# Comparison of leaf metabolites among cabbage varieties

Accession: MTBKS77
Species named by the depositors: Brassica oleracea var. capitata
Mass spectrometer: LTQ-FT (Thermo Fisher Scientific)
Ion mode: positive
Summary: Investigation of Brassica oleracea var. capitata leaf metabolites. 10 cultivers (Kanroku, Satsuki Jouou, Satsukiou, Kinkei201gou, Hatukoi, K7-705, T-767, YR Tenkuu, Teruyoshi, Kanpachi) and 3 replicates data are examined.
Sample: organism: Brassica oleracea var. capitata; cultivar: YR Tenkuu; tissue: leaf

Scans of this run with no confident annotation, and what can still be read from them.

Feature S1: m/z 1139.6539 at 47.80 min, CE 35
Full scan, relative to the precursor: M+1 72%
1010.4965 <0.04> "C52H73KN7O11+", 1081.5730 <1.00> "C56H82KN8O11+ (loss of C4H10)", 1121.5691 <0.38>
Annotation: Tentatively Aureobasidin A, CCC(C)C1NC(=O)C2CCCN2C(=O)C(Cc2ccccc2)N(C)C(=O)C(Cc2ccccc2)NC(=O)C(C(C)C)N(C)C(=O)C(C(C)CC)OC(=O)C(C(C)(C)O)N(C)C(=O)C(CC(C)C)NC(=O)C(C(C)C)N(C)C1=O or a related isomer (C60H92N8O11, [M+K]+). Another ion of the same compound would help confirm this. (p = 0.51)

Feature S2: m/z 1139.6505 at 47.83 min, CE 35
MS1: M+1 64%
1010.6780 <0.04>, 1081.5918 <1.00> "C58H86KN6O11+ (loss of C2H6N2)", 1121.6260 <0.39>
Annotation: [M+K]+ of C60H92N8O11; probably Aureobasidin A, CCC(C)C1NC(=O)C2CCCN2C(=O)C(Cc2ccccc2)N(C)C(=O)C(Cc2ccccc2)NC(=O)C(C(C)C)N(C)C(=O)C(C(C)CC)OC(=O)C(C(C)(C)O)N(C)C(=O)C(CC(C)C)NC(=O)C(C(C)C)N(C)C1=O or a near isomer. Another ion of the same compound would help confirm this. (p = 0.77)

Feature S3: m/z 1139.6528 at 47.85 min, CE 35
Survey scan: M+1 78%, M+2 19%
1010.5093 <0.04>, 1081.5642 <1.00> "C56H82KN8O11+ (loss of C4H10)", 1121.5559 <0.38>
Annotation: Tentatively Aureobasidin A, CCC(C)C1NC(=O)C2CCCN2C(=O)C(Cc2ccccc2)N(C)C(=O)C(Cc2ccccc2)NC(=O)C(C(C)C)N(C)C(=O)C(C(C)CC)OC(=O)C(C(C)(C)O)N(C)C(=O)C(CC(C)C)NC(=O)C(C(C)C)N(C)C1=O or a related isomer (C60H92N8O11, [M+K]+). Another ion of the same compound would help confirm this. (p = 0.50)
